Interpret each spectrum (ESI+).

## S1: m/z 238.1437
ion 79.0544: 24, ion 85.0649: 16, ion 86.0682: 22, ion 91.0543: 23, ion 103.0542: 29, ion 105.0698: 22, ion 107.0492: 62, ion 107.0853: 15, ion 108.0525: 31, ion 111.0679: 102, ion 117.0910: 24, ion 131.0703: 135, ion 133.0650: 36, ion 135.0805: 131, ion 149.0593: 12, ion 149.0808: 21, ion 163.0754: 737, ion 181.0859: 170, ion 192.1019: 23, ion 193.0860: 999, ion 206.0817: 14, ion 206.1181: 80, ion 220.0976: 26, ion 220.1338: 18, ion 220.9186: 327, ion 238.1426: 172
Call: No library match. No confident formula. By mass alone: 135.0805 C9H11O+, 131.0703 C6H11O3+, 107.0492 C7H7O+. RT = 236 s

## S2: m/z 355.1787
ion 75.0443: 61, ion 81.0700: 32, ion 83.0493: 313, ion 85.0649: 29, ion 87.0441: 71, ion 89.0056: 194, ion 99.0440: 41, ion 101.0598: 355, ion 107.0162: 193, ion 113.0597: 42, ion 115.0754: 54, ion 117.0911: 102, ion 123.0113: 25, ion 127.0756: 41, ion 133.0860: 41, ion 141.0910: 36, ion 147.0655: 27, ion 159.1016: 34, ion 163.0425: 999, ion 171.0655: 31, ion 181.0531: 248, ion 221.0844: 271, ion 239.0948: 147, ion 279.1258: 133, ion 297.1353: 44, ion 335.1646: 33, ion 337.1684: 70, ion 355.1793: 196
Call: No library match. No confident formula. By mass alone: 117.0911 C6H13O2+, 115.0754 C6H11O2+, 101.0598 C5H9O2+, 87.0441 C4H7O2+, 83.0493 C5H7O+, 75.0443 C3H7O2+. RT = 238 s

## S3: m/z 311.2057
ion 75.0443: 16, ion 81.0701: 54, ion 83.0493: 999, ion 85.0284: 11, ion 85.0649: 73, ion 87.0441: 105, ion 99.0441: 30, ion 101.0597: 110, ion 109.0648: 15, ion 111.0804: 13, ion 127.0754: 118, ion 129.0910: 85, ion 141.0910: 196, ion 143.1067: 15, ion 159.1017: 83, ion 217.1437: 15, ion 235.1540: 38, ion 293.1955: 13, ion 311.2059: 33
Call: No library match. No confident formula. By mass alone: 101.0597 C5H9O2+, 87.0441 C4H7O2+, 85.0649 C5H9O+, 83.0493 C5H7O+, 81.0701 C6H9+. RT = 239 s

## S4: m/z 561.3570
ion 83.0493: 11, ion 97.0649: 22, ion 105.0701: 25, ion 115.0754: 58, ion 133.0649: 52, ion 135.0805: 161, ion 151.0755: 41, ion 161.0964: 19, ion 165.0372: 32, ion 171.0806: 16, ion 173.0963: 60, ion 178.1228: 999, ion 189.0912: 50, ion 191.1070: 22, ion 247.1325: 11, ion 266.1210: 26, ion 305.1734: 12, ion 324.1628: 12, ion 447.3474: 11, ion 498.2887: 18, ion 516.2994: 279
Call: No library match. No confident formula. By mass alone: 135.0805 C9H11O+, 115.0754 C6H11O2+. RT = 239 s

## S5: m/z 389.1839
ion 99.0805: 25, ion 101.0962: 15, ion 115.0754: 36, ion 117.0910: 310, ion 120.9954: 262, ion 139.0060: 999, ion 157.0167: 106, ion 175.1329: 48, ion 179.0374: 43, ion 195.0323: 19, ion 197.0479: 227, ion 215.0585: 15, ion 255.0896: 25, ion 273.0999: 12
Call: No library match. No confident formula. By mass alone: 117.0910 C6H13O2+. RT = 240 s

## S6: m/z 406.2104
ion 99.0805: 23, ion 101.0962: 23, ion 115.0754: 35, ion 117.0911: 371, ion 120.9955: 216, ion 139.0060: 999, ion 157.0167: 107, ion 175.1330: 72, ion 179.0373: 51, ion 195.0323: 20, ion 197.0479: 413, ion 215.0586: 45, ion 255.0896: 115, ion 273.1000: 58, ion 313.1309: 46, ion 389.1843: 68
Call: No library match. No confident formula. By mass alone: 117.0911 C6H13O2+. RT = 242 s

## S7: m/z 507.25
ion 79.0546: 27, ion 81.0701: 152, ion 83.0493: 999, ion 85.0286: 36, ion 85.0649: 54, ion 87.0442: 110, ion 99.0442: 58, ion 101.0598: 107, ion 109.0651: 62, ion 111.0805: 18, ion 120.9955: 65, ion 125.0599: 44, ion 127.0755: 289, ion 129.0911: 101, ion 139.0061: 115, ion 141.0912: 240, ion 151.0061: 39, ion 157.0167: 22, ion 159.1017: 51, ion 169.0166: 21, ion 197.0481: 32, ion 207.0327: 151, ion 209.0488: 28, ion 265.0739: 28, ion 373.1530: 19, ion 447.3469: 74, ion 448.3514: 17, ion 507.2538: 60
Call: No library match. No confident formula. By mass alone: 159.1017 C8H15O3+, 141.0912 C8H13O2+, 129.0911 C7H13O2+, 127.0755 C7H11O2+, 109.0651 C7H9O+, 101.0598 C5H9O2+, 99.0442 C5H7O2+, 87.0442 C4H7O2+, 85.0649 C5H9O+, 83.0493 C5H7O+, 81.0701 C6H9+. RT = 243 s

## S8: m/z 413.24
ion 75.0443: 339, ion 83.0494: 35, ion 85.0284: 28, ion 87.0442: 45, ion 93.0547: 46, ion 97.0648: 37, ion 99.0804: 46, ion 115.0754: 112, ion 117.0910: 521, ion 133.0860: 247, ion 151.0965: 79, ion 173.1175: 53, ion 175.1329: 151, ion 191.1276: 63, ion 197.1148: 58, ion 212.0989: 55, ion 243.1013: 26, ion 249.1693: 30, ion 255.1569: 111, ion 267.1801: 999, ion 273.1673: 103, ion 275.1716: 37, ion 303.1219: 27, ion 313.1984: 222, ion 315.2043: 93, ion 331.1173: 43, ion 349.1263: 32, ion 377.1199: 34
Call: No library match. No confident formula. By mass alone: 173.1175 C9H17O3+, 133.0860 C6H13O3+, 117.0910 C6H13O2+, 115.0754 C6H11O2+, 75.0443 C3H7O2+. Often a marker: 133.0860 (polyethylene glycol unit); isomers are possible. RT = 244 s

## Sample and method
Source given for the study: environmental samples
Acquired on: Q Exactive
Preparation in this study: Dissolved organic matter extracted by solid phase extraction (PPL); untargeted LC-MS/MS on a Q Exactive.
Setting: coral reef incubation experiment
Extract: solid phase extraction PPL
Material: coral reef dissolved organic matter (PPL extract)
Project: Coral reef DOM - REACTOME Hawaii 2017
Tags: Coral, Incubation, Marine DOM
MassIVE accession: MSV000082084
